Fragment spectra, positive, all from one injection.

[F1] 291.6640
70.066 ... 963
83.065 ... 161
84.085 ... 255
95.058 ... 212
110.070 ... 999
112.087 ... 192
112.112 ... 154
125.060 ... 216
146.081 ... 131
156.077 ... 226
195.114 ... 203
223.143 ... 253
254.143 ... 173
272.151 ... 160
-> By mass alone: 70.066 C4H8N+. Possible markers: 70.066 (proline immonium). Elutes at 1.1 min.

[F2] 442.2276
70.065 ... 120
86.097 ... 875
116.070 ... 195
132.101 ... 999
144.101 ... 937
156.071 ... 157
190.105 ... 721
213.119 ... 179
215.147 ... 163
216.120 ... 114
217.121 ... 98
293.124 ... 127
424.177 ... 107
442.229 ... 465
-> By mass alone: 116.070 C5H10NO2+, 86.097 C5H12N+, 70.065 C4H8N+. Possible markers: 86.097 (leucine or isoleucine immonium). Elutes at 1.7 min.

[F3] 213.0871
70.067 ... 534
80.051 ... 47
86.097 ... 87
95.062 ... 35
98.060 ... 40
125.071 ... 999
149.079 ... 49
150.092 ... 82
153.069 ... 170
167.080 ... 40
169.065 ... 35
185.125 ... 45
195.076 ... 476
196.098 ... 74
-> Likely formula C9H12N2O4 ([M+H]+, ion C9H13N2O4+). This scan alone may not settle the call. Elutes at 1.7 min.
Peak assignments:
- 195.076 C9H11N2O3+ (H2O lost)
- 167.080 C8H11N2O2+ (CH2O2 lost)
- 125.071 C6H9N2O+ (C3H4O3 lost)
- 80.051 C5H6N+
Possible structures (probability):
- 0.32 O=C(O)CC1NC(=O)C2CCCN2C1=O as [M+H]+
- 0.03 Aspartyl-proline, NC(CC(=O)O)C(=O)N1CCCC1C(=O)O as [M+H-H2O]+
- 0.65 something else

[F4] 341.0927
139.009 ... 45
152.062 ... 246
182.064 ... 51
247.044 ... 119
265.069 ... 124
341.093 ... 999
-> Formula candidates: C18H17N2O3S+ (score 0.10, explains 100%). Elutes at 0.1 min.

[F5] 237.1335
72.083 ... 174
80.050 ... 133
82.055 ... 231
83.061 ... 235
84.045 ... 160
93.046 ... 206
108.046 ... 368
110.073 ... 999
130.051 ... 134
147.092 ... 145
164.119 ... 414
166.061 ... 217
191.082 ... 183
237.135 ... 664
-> Likely formula C11H16N4O2 ([M+H]+, ion C11H17N4O2+). Likely class: Carboxylic acids and derivatives. Elutes at 1.4 min.
Peak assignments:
- 237.135 C11H17N4O2+ precursor
- 191.082 C10H11N2O2+ (CH6N2 lost)
- 166.061 C7H8N3O2+ (C4H9N lost)
- 164.119 C9H14N3+ (C2H3NO2 lost)
- 147.092 C9H11N2+ (C2H6N2O2 lost)
- 84.045 C4H6NO+
- 83.061 C4H7N2+
- 80.050 C5H6N+

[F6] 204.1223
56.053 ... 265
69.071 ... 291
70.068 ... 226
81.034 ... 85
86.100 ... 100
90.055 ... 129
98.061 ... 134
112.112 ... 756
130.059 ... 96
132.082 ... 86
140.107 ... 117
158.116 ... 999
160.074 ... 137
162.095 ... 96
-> Ion formula C9H18NO4+; adduct and structure open. Elutes at 1.7 min.

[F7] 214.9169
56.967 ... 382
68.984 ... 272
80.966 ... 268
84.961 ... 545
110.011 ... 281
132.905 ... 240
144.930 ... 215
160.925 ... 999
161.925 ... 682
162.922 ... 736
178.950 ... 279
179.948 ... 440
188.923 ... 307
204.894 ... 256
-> Reads as inorganic or metal-containing ion. This scan alone may not settle the call. Elutes at 1.2 min.

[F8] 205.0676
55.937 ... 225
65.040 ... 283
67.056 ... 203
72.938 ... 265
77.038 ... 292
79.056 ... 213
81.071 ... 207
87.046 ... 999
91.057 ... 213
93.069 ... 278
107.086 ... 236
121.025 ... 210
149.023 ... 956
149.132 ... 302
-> By mass alone: 107.086 C8H11+, 81.071 C6H9+, 65.040 C5H5+. Elutes at 0.2 min.

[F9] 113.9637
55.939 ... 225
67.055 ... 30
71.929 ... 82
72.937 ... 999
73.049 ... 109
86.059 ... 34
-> Reads as inorganic or metal-containing ion. Elutes at 0.1 min.

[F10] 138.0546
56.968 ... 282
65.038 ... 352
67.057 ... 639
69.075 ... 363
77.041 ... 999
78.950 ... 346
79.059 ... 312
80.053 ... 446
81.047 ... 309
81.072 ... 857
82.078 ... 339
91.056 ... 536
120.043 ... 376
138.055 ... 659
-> Ion formula C7H8NO2+; adduct and structure open. Much of the strong signal is not assigned to this ion. Elutes at 0.2 min.

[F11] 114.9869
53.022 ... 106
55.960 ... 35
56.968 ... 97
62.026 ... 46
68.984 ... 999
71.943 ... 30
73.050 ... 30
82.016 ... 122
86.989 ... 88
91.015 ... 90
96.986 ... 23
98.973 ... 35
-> Reads as inorganic or metal-containing ion. Elutes at 1.2 min.

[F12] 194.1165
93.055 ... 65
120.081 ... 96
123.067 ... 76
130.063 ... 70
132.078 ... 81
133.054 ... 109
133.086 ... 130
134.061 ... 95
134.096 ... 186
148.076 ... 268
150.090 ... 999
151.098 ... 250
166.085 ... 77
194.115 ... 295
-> Likely formula C11H15NO2 ([M+H]+, ion C11H16NO2+). Elutes at 1.6 min.
Peak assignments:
- 166.085 C9H12NO2+ (C2H4 lost)
- 150.090 C9H12NO+ (C2H4O lost)
- 148.076 C9H10NO+ (C2H6O lost)
- 134.096 C9H12N+ (C2H4O2 lost)
- 120.081 C8H10N+ (C3H6O2 lost)

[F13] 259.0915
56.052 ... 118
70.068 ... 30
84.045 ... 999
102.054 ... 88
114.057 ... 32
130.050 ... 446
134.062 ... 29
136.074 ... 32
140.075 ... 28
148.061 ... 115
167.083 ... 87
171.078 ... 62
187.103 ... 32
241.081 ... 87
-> [M+H-H2O]+ of C10H16N2O7; a weak lead is Glu-glu, NC(CCC(=O)O)C(=O)NC(CCC(=O)O)C(=O)O or something close to it. Elutes at 1.6 min.
Peak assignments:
- 241.081 C10H13N2O5+ (H2O lost)
- 148.061 C5H10NO4+
- 130.050 C5H8NO3+
- 102.054 C4H8NO2+
- 84.045 C4H6NO+
Possible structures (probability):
- 0.52 Glu-glu, NC(CCC(=O)O)C(=O)NC(CCC(=O)O)C(=O)O as [M+H-H2O]+
- 0.17 PyroGlu-Glu, O=C(O)CCC(NC(=O)C1CCC(=O)N1)C(=O)O as [M+H]+
- 0.08 .gamma.-Glutamyl-L-glutamic Acid, NC(CCC(=O)NC(CCC(=O)O)C(=O)O)C(=O)O as [M+H-H2O]+
- 0.23 something else

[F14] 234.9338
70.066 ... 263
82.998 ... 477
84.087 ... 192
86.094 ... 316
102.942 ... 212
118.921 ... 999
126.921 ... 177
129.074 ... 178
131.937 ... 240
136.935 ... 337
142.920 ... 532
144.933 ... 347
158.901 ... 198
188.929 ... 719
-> Neutral losses: CH2O2 to 188.929. Elutes at 1.3 min.

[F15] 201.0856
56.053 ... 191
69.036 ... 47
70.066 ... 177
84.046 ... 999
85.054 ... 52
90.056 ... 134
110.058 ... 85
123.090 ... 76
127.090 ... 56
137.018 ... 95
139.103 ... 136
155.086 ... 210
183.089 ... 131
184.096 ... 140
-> Best ion formula, uncertain: C8H13N2O4+. Much of the strong signal is not assigned to this ion. Elutes at 1.5 min.

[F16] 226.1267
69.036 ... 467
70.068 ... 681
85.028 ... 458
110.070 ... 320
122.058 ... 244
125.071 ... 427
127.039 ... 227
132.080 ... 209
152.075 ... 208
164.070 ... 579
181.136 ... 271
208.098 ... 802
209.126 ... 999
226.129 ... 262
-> Best ion formula, uncertain: C8H20NO6+. The call may need more than this one scan. Much of the strong signal is not assigned to this ion. Elutes at 1.6 min.

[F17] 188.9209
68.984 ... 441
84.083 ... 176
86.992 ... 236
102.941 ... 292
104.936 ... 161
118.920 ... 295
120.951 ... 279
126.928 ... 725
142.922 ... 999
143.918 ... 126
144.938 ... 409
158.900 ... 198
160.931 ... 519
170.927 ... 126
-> Reads as inorganic or metal-containing ion. Elutes at 1.2 min.

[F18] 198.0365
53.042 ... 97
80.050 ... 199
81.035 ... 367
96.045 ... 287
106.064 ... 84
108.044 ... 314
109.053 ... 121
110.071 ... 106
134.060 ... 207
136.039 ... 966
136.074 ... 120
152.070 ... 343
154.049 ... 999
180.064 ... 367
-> By mass alone: 96.045 C5H6NO+. Elutes at 1.4 min.

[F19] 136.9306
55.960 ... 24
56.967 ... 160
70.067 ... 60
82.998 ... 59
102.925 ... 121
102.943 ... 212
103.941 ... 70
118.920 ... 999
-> Reads as inorganic or metal-containing ion. Elutes at 1.3 min.

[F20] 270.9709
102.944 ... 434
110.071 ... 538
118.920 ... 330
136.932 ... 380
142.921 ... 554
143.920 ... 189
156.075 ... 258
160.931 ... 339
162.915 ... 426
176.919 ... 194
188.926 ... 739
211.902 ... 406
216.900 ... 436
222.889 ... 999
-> No annotation. Elutes at 1.2 min.

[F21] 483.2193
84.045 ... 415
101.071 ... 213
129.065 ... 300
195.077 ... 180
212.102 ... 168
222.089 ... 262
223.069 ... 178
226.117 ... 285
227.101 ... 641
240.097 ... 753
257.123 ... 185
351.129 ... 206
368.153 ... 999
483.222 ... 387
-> Likely formula C20H30N6O8 ([M+H]+, ion C20H31N6O8+). Elutes at 1.7 min.
Peak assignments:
- 483.222 C20H31N6O8+ precursor
- 240.097 C10H14N3O4+
- 212.102 C9H14N3O3+
- 195.077 C9H11N2O3+
- 129.065 C5H9N2O2+
- 101.071 C4H9N2O+
- 84.045 C4H6NO+
Possible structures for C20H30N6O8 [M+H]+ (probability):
- 0.20 NC(=O)CCC(NC(=O)C1CCC(=O)N1)C(=O)NC(CCC(N)=O)C(=O)N1CCCC1C(=O)O (in silico)
- 0.80 something else

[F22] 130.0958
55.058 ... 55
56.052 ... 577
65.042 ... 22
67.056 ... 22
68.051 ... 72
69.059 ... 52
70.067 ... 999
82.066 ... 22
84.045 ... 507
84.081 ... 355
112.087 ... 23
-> By mass alone: 84.081 C5H10N+. Possible markers: 84.081 (lysine or pipecolate immonium). Elutes at 1.4 min.

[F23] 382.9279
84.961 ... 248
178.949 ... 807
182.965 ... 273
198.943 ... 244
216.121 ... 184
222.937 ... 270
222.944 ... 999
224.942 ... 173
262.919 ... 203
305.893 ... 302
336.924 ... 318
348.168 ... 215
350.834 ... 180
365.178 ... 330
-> Reads as inorganic or metal-containing ion. This scan alone may not settle the call. Elutes at 1.2 min.

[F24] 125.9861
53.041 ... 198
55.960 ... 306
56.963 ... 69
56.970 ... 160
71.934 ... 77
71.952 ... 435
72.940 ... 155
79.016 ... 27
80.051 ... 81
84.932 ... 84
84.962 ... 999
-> Reads as inorganic or metal-containing ion. Elutes at 0.1 min.

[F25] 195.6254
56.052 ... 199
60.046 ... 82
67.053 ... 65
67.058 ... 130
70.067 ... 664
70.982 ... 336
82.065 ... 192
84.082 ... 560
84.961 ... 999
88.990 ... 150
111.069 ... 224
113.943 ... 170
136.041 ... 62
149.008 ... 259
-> Unassigned. Elutes at 1.2 min.

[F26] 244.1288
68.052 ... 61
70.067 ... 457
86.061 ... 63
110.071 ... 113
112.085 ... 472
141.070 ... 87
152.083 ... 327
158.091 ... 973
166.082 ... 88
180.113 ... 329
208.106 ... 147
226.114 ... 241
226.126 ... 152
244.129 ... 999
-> Neutral losses: CH2O2 + H2O to 180.113. By mass alone: 86.061 C4H8NO+. Elutes at 1.6 min.

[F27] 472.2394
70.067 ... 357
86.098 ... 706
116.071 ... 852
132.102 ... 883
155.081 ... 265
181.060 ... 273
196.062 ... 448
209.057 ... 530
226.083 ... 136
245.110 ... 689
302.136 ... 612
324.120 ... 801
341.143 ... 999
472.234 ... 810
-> By mass alone: 116.071 C5H10NO2+, 86.098 C5H12N+. Possible markers: 86.098 (leucine or isoleucine immonium). Elutes at 1.7 min.

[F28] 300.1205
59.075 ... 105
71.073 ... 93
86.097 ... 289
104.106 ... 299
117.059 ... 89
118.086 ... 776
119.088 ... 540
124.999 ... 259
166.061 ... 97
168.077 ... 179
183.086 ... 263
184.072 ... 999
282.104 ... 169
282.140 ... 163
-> Probably LPC 2:0, C10H22NO7P, as [M+H]+. Elutes at 1.4 min.
Peak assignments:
- 184.072 C5H15NO4P+
- 168.077 C5H15NO3P+
- 124.999 C2H6O4P+
- 118.086 C5H12NO2+
- 104.106 C5H14NO+
- 86.097 C5H12N+

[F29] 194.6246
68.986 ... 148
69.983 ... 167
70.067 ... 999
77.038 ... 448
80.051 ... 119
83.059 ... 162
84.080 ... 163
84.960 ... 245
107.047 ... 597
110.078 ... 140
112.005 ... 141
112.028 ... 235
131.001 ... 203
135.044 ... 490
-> No confident match or formula. Elutes at 1.2 min.

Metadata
Source given for the study: vinegar
MS platform: Agilent 5977B,  TripleTOF5600
Run details: material: commercial vinegar
Dataset: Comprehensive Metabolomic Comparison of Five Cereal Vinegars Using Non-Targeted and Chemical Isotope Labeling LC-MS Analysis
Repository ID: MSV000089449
